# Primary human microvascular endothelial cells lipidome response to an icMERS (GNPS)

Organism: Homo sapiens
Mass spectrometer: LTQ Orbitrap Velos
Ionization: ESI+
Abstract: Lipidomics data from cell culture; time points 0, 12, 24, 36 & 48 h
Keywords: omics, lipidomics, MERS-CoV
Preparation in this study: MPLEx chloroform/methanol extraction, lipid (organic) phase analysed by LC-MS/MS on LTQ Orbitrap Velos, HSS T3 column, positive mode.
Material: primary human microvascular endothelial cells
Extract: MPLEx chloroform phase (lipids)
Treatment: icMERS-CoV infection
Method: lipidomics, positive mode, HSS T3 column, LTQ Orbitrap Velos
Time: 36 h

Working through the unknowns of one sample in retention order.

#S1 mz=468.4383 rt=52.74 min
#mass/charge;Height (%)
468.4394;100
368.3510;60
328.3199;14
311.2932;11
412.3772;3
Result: Likely CCCCCCCCCCCCCCCCCC(=O)OCCN1C(C)(C)CC(O)CC1(C)C or a close isomer (C29H57NO3, [M+H]+). Likely class: Fatty Acyls. Estimated probability 0.74.
Peaks:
m/z 468.4394 C29H58NO3+ (precursor)
m/z 412.3772 C25H50NO3+ loss of C4H8
m/z 368.3510 C23H46NO2+ loss of C6H12O
m/z 328.3199 C20H42NO2+ loss of C9H16O
m/z 311.2932 C20H39O2+ loss of C9H19NO
Ranked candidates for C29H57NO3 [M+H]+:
CCCCCCCCCCCCCCCCCC(=O)OCCN1C(C)(C)CC(O)CC1(C)C 74%
none of these 26%

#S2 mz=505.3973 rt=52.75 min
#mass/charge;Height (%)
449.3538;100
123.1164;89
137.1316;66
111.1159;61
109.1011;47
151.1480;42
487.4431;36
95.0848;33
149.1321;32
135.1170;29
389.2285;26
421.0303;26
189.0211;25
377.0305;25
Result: Small ions: 151.1480 C11H19+, 149.1321 C11H17+, 137.1316 C10H17+, 123.1164 C9H15+, 111.1159 C8H15+, 109.1011 C8H13+, 95.0848 C7H11+. Formula: undetermined. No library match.

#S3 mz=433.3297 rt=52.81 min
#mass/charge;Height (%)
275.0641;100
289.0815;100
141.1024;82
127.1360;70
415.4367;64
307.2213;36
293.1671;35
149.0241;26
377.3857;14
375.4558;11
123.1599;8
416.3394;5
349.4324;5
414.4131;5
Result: Ion formula C27H45O4+; adduct and structure open. A better scan would help confirm this. Some main peaks are unassigned, so the spectrum may be mixed.

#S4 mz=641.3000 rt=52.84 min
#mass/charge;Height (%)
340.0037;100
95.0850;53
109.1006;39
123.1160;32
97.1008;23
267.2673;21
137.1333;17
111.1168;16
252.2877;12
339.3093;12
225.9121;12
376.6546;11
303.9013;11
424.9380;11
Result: Small ions: 123.1160 C9H15+, 111.1168 C8H15+, 109.1006 C8H13+, 97.1008 C7H13+, 95.0850 C7H11+. Formula: undetermined. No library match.

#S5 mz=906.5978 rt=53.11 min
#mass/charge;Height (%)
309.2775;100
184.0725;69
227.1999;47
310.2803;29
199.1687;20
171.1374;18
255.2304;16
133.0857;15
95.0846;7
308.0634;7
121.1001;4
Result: Best ion formula, uncertain: C47H89NO13P+. A better scan would help confirm this. Estimated probability 0.59.
Peaks:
m/z 309.2775 C20H37O2+
m/z 255.2304 C16H31O2+
m/z 227.1999 C14H27O2+
m/z 199.1687 C12H23O2+
m/z 184.0725 C5H15NO4P+
m/z 171.1374 C10H19O2+
m/z 121.1001 C9H13+
m/z 95.0846 C7H11+

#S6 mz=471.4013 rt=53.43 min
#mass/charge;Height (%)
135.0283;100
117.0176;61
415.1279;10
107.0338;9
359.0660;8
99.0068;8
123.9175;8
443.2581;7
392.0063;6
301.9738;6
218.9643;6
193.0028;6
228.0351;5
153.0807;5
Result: Best ion formula, uncertain: C28H55O5+. A better scan would help confirm this. Estimated probability 0.69.
Peaks:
m/z 135.0283 C4H7O5+
m/z 117.0176 C4H5O4+
m/z 107.0338 C3H7O4+
m/z 99.0068 C4H3O3+

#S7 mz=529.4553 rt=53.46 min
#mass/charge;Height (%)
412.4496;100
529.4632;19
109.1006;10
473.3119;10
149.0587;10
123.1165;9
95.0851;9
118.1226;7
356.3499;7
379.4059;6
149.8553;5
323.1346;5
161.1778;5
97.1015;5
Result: Best ion formula, uncertain: C30H61N2O5+. Another ion of the same compound would help confirm this. Estimated probability 0.66.
Peaks:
m/z 412.4496 C27H58NO+ loss of C3H3NO4
m/z 356.3499 C22H46NO2+ loss of C8H15NO3
m/z 149.0587 C9H9O2+
m/z 123.1165 C9H15+
m/z 118.1226 C6H16NO+
m/z 109.1006 C8H13+
m/z 97.1015 C7H13+
m/z 95.0851 C7H11+

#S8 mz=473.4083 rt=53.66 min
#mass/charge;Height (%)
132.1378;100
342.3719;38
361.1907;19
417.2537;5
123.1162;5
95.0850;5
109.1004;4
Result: Ranked ion formulas (unconfirmed): C30H53N2O2+ (58% of fragment height). The first would be C30H52N2O2 as [M+H]+. Under C30H53N2O2+: assigned ions: 342.3719 C22H48NO+, 132.1378 C7H18NO+, 123.1162 C9H15+, 109.1004 C8H13+, 95.0850 C7H11+. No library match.

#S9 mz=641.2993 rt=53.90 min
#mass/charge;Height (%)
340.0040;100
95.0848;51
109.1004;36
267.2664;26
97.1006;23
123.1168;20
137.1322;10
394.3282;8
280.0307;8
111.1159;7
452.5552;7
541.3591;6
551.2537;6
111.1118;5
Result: Small ions: 137.1322 C10H17+, 123.1168 C9H15+, 111.1159 C8H15+, 109.1004 C8H13+, 97.1006 C7H13+, 95.0848 C7H11+. Formula: undetermined. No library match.

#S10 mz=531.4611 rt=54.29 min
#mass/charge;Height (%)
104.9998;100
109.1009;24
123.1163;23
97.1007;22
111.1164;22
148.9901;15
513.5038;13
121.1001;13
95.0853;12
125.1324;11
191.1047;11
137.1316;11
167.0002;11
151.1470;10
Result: Small ions: 151.1470 C11H19+, 137.1316 C10H17+, 125.1324 C9H17+, 123.1163 C9H15+, 121.1001 C9H13+, 111.1164 C8H15+, 109.1009 C8H13+, 97.1007 C7H13+, 95.0853 C7H11+. Formula: undetermined. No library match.

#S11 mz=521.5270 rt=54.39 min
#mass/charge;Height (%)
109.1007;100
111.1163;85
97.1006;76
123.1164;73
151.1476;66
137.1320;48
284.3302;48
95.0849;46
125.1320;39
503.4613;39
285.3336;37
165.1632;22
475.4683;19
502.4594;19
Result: Best ion formula, uncertain: C35H69O2+. A better scan would help confirm this. Estimated probability 0.78.
Peaks:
m/z 165.1632 C12H21+
m/z 151.1476 C11H19+
m/z 137.1320 C10H17+
m/z 125.1320 C9H17+
m/z 123.1164 C9H15+
m/z 111.1163 C8H15+
m/z 109.1007 C8H13+
m/z 97.1006 C7H13+
m/z 95.0849 C7H11+

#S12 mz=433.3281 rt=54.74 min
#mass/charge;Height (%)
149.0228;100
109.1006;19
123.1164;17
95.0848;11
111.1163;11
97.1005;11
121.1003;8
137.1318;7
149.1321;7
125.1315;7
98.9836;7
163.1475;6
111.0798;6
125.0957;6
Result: Likely formula C27H44O4 ([M+H]+, ion C27H45O4+). Likely class: Benzene and substituted derivatives. Estimated probability 0.83.
Peaks:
m/z 163.1475 C12H19+
m/z 149.1321 C11H17+
m/z 149.0228 C8H5O3+
m/z 137.1318 C10H17+
m/z 125.1315 C9H17+
m/z 125.0957 C8H13O+
m/z 123.1164 C9H15+
m/z 121.1003 C9H13+
m/z 111.1163 C8H15+
m/z 111.0798 C7H11O+
m/z 109.1006 C8H13+
m/z 97.1005 C7H13+
m/z 95.0848 C7H11+

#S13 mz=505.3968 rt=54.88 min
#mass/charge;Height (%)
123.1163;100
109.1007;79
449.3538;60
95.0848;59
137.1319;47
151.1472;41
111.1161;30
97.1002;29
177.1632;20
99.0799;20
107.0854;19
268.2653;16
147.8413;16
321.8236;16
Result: Small ions: 151.1472 C11H19+, 137.1319 C10H17+, 123.1163 C9H15+, 111.1161 C8H15+, 109.1007 C8H13+, 107.0854 C8H11+, 99.0799 C6H11O+, 97.1002 C7H13+, 95.0848 C7H11+. Formula: undetermined. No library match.

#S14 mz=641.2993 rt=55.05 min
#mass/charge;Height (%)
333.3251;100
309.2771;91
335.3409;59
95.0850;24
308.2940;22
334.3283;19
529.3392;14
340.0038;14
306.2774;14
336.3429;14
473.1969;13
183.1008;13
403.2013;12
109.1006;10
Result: Small ions: 109.1006 C8H13+, 95.0850 C7H11+. Formula: undetermined. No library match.

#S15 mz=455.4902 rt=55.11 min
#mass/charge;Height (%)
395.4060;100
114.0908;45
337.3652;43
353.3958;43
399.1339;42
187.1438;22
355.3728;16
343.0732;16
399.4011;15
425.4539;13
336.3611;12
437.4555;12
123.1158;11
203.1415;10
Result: Small ions: 123.1158 C9H15+, 114.0908 C6H12NO+. Formula: undetermined. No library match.

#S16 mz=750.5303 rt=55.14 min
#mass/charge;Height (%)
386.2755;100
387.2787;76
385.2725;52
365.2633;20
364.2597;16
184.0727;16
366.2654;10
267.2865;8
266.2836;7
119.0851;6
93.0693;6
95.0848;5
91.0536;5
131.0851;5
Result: Small ions: 119.0851 C9H11+, 95.0848 C7H11+, 93.0693 C7H9+, 91.0536 C7H7+. Formula: undetermined. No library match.

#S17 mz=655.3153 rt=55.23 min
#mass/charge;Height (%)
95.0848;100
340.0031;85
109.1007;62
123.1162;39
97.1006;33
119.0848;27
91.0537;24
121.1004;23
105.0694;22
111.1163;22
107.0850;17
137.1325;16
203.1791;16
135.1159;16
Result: Small ions: 137.1325 C10H17+, 135.1159 C10H15+, 123.1162 C9H15+, 121.1004 C9H13+, 119.0848 C9H11+, 111.1163 C8H15+, 109.1007 C8H13+, 107.0850 C8H11+, 105.0694 C8H9+, 97.1006 C7H13+, 95.0848 C7H11+, 91.0537 C7H7+. Formula: undetermined. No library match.

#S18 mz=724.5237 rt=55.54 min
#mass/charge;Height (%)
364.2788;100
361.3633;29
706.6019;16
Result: Ion formula C41H75NO7P+; adduct and structure open. A better scan would help confirm this.

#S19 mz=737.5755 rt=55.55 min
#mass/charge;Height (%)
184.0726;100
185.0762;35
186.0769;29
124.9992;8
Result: Best ion formula, uncertain: C39H82N2O8P+. A better scan would help confirm this. Estimated probability 0.77.
Peaks:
m/z 184.0726 C5H15NO4P+
m/z 124.9992 C2H6O4P+

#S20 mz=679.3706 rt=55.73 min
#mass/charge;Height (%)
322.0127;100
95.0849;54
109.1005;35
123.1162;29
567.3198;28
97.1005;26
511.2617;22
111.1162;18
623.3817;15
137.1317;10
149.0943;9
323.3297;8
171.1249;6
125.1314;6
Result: Small ions: 137.1317 C10H17+, 125.1314 C9H17+, 123.1162 C9H15+, 111.1162 C8H15+, 109.1005 C8H13+, 97.1005 C7H13+, 95.0849 C7H11+. Formula: undetermined. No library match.

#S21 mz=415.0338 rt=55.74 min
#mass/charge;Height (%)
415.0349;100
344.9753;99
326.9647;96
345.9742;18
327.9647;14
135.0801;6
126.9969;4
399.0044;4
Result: Reads as inorganic or metal-containing ion. Estimated probability 0.80.

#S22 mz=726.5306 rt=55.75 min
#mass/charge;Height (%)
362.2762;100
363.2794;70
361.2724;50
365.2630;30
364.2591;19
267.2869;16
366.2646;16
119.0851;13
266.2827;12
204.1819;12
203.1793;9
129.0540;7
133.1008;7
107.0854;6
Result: Best ion formula, uncertain: C41H75NO7P+. The selected precursor is its M+2 isotope peak.

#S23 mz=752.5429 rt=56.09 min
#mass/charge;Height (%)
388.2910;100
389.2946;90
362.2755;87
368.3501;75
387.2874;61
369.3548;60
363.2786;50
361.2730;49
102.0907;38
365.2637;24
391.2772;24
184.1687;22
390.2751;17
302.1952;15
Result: Small ions: 102.0907 C5H12NO+. Formula: undetermined. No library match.

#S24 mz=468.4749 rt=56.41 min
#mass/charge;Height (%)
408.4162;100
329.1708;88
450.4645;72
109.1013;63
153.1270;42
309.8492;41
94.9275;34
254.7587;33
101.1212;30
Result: Best ion formula, uncertain: C30H62NO2+.

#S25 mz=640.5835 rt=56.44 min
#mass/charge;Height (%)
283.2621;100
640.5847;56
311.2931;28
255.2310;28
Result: Best ion formula, uncertain: C39H78NO5+.
Peaks:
m/z 640.5847 C39H78NO5+ (precursor)
m/z 311.2931 C20H39O2+
m/z 283.2621 C18H35O2+
m/z 255.2310 C16H31O2+

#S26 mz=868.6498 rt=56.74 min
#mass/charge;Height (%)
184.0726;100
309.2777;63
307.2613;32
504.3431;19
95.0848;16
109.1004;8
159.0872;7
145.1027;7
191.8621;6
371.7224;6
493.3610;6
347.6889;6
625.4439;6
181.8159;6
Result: Small ions: 109.1004 C8H13+, 95.0848 C7H11+. Formula: undetermined. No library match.

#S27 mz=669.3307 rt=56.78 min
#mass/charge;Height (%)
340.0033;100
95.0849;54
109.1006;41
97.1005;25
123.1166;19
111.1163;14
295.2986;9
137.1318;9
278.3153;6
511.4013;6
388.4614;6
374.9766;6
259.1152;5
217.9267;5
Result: Small ions: 137.1318 C10H17+, 123.1166 C9H15+, 111.1163 C8H15+, 109.1006 C8H13+, 97.1005 C7H13+, 95.0849 C7H11+. Formula: undetermined. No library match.

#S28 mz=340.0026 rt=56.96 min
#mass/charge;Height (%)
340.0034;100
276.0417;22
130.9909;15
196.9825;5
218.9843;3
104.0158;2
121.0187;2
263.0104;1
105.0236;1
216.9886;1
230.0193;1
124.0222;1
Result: Ranked ion formulas (unconfirmed): C12H10N3O5S2+ (96% of fragment height). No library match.

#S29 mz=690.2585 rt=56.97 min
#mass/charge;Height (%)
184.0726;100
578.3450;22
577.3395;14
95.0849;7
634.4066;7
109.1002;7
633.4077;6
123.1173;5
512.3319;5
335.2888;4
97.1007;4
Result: Small ions: 109.1002 C8H13+, 95.0849 C7H11+. Formula: undetermined. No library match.
